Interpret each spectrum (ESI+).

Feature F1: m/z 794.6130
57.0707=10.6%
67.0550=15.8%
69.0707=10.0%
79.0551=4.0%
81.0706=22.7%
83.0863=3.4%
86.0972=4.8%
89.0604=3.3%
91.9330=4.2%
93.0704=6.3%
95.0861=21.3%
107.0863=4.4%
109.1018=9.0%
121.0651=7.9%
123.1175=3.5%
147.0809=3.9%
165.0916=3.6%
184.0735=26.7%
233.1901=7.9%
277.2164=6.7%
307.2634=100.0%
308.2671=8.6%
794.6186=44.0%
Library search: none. Formula: undetermined. By mass alone: 109.1018 C8H13+, 95.0861 C7H11+, 93.0704 C7H9+, 81.0706 C6H9+, 69.0707 C5H9+, 67.0550 C5H7+, 57.0707 C4H9+. Eluted at 10.4 min.

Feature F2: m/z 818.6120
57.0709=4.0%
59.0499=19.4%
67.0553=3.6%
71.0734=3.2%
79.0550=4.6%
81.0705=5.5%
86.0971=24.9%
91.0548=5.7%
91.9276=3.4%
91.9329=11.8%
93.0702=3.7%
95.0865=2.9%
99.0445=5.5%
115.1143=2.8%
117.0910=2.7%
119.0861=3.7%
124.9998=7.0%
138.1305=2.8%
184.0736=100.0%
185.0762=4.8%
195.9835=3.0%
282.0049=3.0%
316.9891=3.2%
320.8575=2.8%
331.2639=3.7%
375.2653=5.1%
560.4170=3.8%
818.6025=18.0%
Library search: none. Formula: undetermined. By mass alone: 91.0548 C7H7+, 86.0971 C5H12N+, 81.0705 C6H9+, 59.0499 C3H7O+. Eluted at 10.0 min.

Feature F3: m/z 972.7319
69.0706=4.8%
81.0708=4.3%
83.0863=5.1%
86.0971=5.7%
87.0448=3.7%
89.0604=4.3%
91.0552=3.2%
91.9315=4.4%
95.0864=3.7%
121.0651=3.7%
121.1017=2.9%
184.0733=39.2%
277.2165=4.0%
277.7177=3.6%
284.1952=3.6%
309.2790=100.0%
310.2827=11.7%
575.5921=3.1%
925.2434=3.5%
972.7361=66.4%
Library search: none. Formula: undetermined. By mass alone: 86.0971 C5H12N+, 83.0863 C6H11+. Eluted at 10.4 min.

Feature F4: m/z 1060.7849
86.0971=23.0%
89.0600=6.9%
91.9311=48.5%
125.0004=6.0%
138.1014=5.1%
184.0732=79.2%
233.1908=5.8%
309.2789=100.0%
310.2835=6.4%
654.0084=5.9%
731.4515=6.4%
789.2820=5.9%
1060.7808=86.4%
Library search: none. Formula: undetermined. By mass alone: 89.0600 C4H9O2+, 86.0971 C5H12N+. Eluted at 9.8 min.

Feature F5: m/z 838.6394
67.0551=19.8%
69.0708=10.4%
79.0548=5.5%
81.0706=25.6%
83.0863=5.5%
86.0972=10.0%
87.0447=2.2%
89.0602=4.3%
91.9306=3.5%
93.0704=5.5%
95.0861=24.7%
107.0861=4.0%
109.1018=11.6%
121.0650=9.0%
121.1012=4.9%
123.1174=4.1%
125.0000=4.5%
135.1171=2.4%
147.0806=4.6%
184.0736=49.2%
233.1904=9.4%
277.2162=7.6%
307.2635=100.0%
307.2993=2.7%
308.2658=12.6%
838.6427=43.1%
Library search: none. Formula: undetermined. By mass alone: 109.1018 C8H13+, 95.0861 C7H11+, 93.0704 C7H9+, 86.0972 C5H12N+, 83.0863 C6H11+, 81.0706 C6H9+, 79.0548 C6H7+, 69.0708 C5H9+, 67.0551 C5H7+. Eluted at 10.0 min.

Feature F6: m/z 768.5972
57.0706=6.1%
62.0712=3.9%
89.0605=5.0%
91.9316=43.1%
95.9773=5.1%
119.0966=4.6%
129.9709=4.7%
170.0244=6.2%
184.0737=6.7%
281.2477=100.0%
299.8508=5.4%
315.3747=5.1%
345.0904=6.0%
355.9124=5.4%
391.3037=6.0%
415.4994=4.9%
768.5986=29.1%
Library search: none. Formula: undetermined. By mass alone: 89.0605 C4H9O2+, 57.0706 C4H9+. Eluted at 9.9 min.

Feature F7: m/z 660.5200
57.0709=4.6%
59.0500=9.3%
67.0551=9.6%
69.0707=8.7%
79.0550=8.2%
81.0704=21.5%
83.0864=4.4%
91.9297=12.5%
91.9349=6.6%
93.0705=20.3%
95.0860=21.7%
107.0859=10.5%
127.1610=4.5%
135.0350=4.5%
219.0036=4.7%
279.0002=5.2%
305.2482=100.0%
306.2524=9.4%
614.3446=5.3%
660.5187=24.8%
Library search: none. Formula: undetermined. By mass alone: 95.0860 C7H11+, 93.0705 C7H9+, 81.0704 C6H9+, 79.0550 C6H7+, 69.0707 C5H9+, 67.0551 C5H7+, 59.0500 C3H7O+. Eluted at 10.5 min.

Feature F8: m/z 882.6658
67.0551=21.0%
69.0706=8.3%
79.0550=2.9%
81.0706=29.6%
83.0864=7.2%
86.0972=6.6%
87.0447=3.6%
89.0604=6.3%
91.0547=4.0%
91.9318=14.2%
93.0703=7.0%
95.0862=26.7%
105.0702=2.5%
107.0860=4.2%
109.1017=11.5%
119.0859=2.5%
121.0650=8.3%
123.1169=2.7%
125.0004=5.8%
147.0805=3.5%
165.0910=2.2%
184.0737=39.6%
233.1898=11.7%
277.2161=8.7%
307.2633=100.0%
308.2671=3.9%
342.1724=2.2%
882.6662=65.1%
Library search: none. Formula: undetermined. By mass alone: 109.1017 C8H13+, 95.0862 C7H11+, 93.0703 C7H9+, 89.0604 C4H9O2+, 86.0972 C5H12N+, 83.0864 C6H11+, 81.0706 C6H9+, 69.0706 C5H9+, 67.0551 C5H7+. Eluted at 9.7 min.

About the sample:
Source: Homo sapiens
Acquired on: Q-Exactive
Preparation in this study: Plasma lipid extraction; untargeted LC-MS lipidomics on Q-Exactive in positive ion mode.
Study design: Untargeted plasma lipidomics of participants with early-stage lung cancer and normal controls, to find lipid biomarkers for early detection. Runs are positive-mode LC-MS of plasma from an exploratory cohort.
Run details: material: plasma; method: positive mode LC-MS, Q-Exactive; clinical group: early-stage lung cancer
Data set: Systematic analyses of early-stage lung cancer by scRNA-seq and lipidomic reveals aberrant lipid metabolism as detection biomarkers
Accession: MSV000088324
